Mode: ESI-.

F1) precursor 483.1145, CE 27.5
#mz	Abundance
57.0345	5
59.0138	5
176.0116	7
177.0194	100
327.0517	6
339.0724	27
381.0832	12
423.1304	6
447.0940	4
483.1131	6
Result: [M-H]- of C21H24O13; a weak lead is CC(O)(CC(=O)O)CC(=O)OCC1OC(Oc2cc3ccc(=O)oc3cc2O)C(O)C(O)C1O or something close to it. Estimated probability 0.52.
Assigned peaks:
  483.1131 C21H23O13- precursor
  447.0940 C21H19O11- (2 H2O lost)
  381.0832 C17H17O10-
  339.0724 C15H15O9-
  177.0194 C9H5O4-
  59.0138 C2H3O2-
  57.0345 C3H5O-
Possible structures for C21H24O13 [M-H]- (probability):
  CC(O)(CC(=O)O)CC(=O)OCC1OC(Oc2cc3ccc(=O)oc3cc2O)C(O)C(O)C1O (0.35)
  none of these (0.65)

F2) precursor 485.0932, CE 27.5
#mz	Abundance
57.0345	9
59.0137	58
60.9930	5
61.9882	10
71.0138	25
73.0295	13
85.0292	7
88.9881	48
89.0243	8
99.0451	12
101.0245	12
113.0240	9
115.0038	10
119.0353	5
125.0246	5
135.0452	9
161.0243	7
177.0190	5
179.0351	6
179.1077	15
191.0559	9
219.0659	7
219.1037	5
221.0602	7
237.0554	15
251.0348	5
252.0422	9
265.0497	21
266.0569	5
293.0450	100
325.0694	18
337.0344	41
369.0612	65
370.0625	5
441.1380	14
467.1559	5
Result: Fragments with one fitting formula: 125.0246 C6H5O3-, 119.0353 C4H7O4-, 115.0038 C4H3O4-, 101.0245 C4H5O3-, 99.0451 C5H7O2-, 89.0243 C3H5O3-, 85.0292 C4H5O2-, 73.0295 C3H5O2-, 71.0138 C3H3O2-, 59.0137 C2H3O2-, 57.0345 C3H5O-. Formula candidates: C14H22N4O13P-, score 0.38.

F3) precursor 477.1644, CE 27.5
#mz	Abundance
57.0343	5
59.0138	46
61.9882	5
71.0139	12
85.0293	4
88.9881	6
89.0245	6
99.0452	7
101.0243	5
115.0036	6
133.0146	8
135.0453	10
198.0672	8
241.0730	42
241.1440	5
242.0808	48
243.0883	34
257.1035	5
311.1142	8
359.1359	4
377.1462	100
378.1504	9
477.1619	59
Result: Formula candidates: C19H30N2O10P-, score 0.63. The first would be C19H31N2O10P as [M-H]-. Assuming C19H30N2O10P-: assigned ions: 311.1142 C15H19O7-, 257.1035 C12H17O6-, 243.0883 C11H15O6-, 242.0808 C7H17NO6P-, 241.1440 C13H21O4-, 241.0730 C11H13O6-, 135.0453 C8H7O2-, 133.0146 C4H5O5-, 115.0036 C4H3O4-, 101.0243 C4H5O3-, 99.0452 C5H7O2-, 89.0245 C3H5O3-, 88.9881 C2HO4-, 85.0293 C4H5O2-, 71.0139 C3H3O2-, 59.0138 C2H3O2-, 57.0343 C3H5O-.

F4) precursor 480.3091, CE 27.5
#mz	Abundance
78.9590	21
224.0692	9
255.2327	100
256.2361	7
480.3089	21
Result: C23H47NO7P-; most likely C23H48NO7P as [M-H]-. No structure assigned. Estimated probability 0.99.
Assigned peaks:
  480.3089 C23H47NO7P- precursor
  255.2327 C16H31O2-
  224.0692 C7H15NO5P-
  78.9590 O3P-
Possible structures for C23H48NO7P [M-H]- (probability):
  CCCCCCCCCCCCCCCC(=O)OCC(O)COP(=O)(O)OCCN(C)C (0.30)
  none of these (0.70)

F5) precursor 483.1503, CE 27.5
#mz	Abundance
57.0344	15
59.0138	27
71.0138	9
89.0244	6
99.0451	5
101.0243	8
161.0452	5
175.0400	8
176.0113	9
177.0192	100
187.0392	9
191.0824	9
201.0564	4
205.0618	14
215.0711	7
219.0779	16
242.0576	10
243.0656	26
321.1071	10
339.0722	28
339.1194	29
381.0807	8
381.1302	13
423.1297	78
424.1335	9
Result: Ion formula probably C22H27O12-. Estimated probability 0.65.
Assigned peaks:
  423.1297 C20H23O10- (C2H4O2 lost)
  339.0722 C15H15O9-
  215.0711 C13H11O3-
  201.0564 C12H9O3-
  177.0192 C9H5O4-
  175.0400 C10H7O3-
  161.0452 C6H9O5-
  101.0243 C4H5O3-
  99.0451 C5H7O2-
  89.0244 C3H5O3-
  71.0138 C3H3O2-
  59.0138 C2H3O2-
  57.0344 C3H5O-

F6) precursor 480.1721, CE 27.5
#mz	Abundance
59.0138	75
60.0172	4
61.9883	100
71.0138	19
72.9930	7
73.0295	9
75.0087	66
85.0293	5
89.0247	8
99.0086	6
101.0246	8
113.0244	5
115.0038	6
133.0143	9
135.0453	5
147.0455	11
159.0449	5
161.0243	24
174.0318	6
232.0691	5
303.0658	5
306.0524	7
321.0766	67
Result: Fragments with one fitting formula: 115.0038 C4H3O4-, 113.0244 C5H5O3-, 101.0246 C4H5O3-, 99.0086 C4H3O3-, 89.0247 C3H5O3-, 85.0293 C4H5O2-, 75.0087 C2H3O3-, 73.0295 C3H5O2-, 72.9930 C2HO3-, 71.0138 C3H3O2-, 59.0138 C2H3O2-.

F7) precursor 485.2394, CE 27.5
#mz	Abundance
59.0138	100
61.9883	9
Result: Ion formula probably C24H37O10-. Estimated probability 0.57.
Assigned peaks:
  59.0138 C2H3O2-

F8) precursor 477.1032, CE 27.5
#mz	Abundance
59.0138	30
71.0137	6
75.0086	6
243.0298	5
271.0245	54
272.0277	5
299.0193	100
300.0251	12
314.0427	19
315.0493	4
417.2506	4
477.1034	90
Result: The ion is C22H21O12-.

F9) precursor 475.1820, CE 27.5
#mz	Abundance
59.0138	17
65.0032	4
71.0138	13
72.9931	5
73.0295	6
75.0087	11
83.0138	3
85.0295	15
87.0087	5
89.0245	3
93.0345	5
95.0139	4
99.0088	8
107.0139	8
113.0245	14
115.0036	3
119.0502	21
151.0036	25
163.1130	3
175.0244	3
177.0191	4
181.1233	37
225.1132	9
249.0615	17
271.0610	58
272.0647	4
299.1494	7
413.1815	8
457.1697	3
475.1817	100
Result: C21H31O12-; most likely C21H32O12 as [M-H]-. No structure assigned. Estimated probability 0.98.
Assigned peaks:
  475.1817 C21H31O12- precursor
  413.1815 C20H29O9- (CH2O3 lost)
  249.0615 C9H13O8-
  225.1132 C12H17O4-
  181.1233 C11H17O2-
  177.0191 C9H5O4-
  175.0244 C6H7O6-
  163.1130 C11H15O-
  119.0502 C8H7O-
  115.0036 C4H3O4-
  113.0245 C5H5O3-
  99.0088 C4H3O3-
  95.0139 C5H3O2-
  93.0345 C6H5O-
  89.0245 C3H5O3-
  87.0087 C3H3O3-
  85.0295 C4H5O2-
  83.0138 C4H3O2-
  75.0087 C2H3O3-
  73.0295 C3H5O2-
  72.9931 C2HO3-
  71.0138 C3H3O2-
  65.0032 C4HO-
  59.0138 C2H3O2-

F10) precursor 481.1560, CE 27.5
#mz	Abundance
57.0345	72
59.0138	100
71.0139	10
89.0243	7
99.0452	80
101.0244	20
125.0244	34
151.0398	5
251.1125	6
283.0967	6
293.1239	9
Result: Ion formula probably C19H29O14-. Estimated probability 0.83.
Assigned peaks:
  293.1239 C12H21O8-
  151.0398 C8H7O3-
  125.0244 C6H5O3-
  101.0244 C4H5O3-
  99.0452 C5H7O2-
  89.0243 C3H5O3-
  71.0139 C3H3O2-
  59.0138 C2H3O2-
  57.0345 C3H5O-

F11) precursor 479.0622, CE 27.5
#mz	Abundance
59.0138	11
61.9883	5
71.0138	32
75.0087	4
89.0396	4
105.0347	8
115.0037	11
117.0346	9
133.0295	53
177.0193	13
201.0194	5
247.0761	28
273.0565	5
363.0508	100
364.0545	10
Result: Ion formula probably C24H15O11-. Estimated probability 0.50.
Assigned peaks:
  363.0508 C20H11O7-
  247.0761 C17H11O2-
  177.0193 C9H5O4-
  133.0295 C8H5O2-
  117.0346 C8H5O-
  115.0037 C4H3O4-
  105.0347 C7H5O-
  89.0396 C7H5-
  75.0087 C2H3O3-
  71.0138 C3H3O2-
  59.0138 C2H3O2-

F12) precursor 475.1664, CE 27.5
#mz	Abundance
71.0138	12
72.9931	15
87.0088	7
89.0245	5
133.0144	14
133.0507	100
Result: Fragments with one fitting formula: 133.0507 C5H9O4-, 89.0245 C3H5O3-, 87.0088 C3H3O3-, 72.9931 C2HO3-, 71.0138 C3H3O2-. Formula candidates: C22H27N4O6S-, score 0.10.

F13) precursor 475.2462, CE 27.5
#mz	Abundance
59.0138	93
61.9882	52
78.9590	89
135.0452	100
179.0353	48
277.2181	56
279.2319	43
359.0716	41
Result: Ion formula probably C23H40O8P-. Estimated probability 0.76.
Assigned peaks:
  277.2181 C18H29O2-
  179.0353 C9H7O4-
  135.0452 C8H7O2-
  78.9590 O3P-
  59.0138 C2H3O2-

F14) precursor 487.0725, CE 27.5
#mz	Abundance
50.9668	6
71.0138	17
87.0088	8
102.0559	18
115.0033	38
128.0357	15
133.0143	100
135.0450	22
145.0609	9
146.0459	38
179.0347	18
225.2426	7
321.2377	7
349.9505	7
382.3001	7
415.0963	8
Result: Fragments with one fitting formula: 146.0459 C5H8NO4-, 128.0357 C5H6NO3-, 102.0559 C4H8NO2-, 87.0088 C3H3O3-, 71.0138 C3H3O2-.

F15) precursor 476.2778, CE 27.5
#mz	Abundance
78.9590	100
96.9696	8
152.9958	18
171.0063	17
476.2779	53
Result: Likely GP-NAE 18:2, CCCCCC=CCC=CCCCCCCCC(=O)NCCOP(=O)(O)OCC(O)CO or a close isomer (C23H44NO7P, [M-H]-). Likely class: Glycerophospholipids. Estimated probability 0.78.
Assigned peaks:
  476.2779 C23H43NO7P- precursor
  171.0063 C3H8O6P-
  152.9958 C3H6O5P-
  96.9696 H2O4P-
  78.9590 O3P-
Possible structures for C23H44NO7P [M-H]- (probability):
  GP-NAE 18:2, CCCCCC=CCC=CCCCCCCCC(=O)NCCOP(=O)(O)OCC(O)CO (0.78)
  none of these (0.22)

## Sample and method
Organism listed for the study: Ficus carica
Instrument: Q Exactive
Title: Reference metabolome of Ficus carica, several tissues, redundant spectra removed
